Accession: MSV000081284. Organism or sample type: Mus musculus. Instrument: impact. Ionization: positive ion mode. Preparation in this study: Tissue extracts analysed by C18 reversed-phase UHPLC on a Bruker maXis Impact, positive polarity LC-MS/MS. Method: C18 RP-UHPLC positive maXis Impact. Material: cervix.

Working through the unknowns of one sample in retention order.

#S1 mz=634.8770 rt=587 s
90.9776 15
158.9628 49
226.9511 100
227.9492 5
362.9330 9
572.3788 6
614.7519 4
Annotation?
Likely inorganic or metal-containing ion. Estimated probability 0.80.

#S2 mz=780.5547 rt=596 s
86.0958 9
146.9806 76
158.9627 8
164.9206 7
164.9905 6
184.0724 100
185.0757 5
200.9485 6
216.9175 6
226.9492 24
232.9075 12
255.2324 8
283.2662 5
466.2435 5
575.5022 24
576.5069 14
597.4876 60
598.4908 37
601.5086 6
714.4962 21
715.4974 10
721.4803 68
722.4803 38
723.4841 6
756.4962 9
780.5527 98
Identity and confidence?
A weak lead: PC 36:5, C44H78NO8P, [M+H]+. Estimated probability 0.57.
Peaks:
  780.5527 precursor
  721.4803 C41H70O8P+ (loss of C3H9N)
  714.4962 C43H71O6P+•
  597.4876 C39H65O4+
  575.5022 C37H67O4+
  255.2324 C16H31O2+
  184.0724 C5H15NO4P+
  86.0958 C5H12N+

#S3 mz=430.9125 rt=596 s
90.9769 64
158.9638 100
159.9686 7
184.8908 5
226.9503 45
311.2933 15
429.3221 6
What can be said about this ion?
Likely inorganic or metal-containing ion. Estimated probability 0.80.

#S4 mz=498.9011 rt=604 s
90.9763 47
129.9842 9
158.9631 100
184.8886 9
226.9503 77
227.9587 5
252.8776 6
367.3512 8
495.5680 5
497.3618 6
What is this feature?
Probably not a sample metabolite as such: salt cluster ion, C7H3O10F6Na6+. Estimated probability 0.96.

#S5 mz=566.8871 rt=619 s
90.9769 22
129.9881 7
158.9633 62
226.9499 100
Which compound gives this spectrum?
Likely inorganic or metal-containing ion. Estimated probability 0.80.

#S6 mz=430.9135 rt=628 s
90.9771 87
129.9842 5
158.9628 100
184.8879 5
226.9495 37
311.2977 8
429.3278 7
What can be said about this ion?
Probably not a sample metabolite as such: salt cluster ion, C6H6O12Na7+. Estimated probability 0.84.

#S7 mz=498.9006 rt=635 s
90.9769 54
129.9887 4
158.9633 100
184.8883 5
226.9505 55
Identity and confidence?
Probably not a sample metabolite as such: salt cluster ion, C7H3O10F6Na6+. Estimated probability 0.96.

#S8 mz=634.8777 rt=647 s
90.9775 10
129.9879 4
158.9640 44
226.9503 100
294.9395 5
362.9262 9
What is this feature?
Likely inorganic or metal-containing ion. Estimated probability 0.80.

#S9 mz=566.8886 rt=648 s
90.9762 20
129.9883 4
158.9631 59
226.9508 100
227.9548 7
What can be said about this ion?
Likely inorganic or metal-containing ion. Estimated probability 0.80.

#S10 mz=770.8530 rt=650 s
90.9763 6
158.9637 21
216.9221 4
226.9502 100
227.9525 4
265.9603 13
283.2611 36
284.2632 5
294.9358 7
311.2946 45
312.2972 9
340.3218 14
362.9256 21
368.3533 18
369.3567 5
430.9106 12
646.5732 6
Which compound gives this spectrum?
Probably not a sample metabolite as such: salt cluster ion, C11H7O18F6Na10+. This scan alone may not settle the call. Estimated probability 0.85.

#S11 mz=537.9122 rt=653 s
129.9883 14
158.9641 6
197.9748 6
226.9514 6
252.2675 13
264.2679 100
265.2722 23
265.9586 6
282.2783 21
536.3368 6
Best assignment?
Likely inorganic or metal-containing ion. This scan alone may not settle the call. Estimated probability 0.78.

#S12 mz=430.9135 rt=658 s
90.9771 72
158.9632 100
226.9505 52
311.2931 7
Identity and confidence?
Probably not a sample metabolite as such: salt cluster ion, C6H6O12Na7+. Estimated probability 0.84.

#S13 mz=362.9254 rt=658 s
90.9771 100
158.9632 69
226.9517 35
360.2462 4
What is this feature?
Likely inorganic or metal-containing ion. Estimated probability 0.80.

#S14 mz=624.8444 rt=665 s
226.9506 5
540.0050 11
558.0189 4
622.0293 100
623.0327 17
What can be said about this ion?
Likely inorganic or metal-containing ion. This scan alone may not settle the call. Estimated probability 0.78.

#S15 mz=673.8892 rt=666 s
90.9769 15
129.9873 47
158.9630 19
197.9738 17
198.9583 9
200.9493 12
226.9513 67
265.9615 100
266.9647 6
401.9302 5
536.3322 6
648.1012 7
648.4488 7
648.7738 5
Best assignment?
Likely inorganic or metal-containing ion. Estimated probability 0.80.

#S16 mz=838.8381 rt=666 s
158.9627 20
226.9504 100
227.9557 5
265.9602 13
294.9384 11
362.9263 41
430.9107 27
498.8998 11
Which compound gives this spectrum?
Probably not a sample metabolite as such: salt cluster ion, C12H8O20F6Na11+. Estimated probability 0.89.
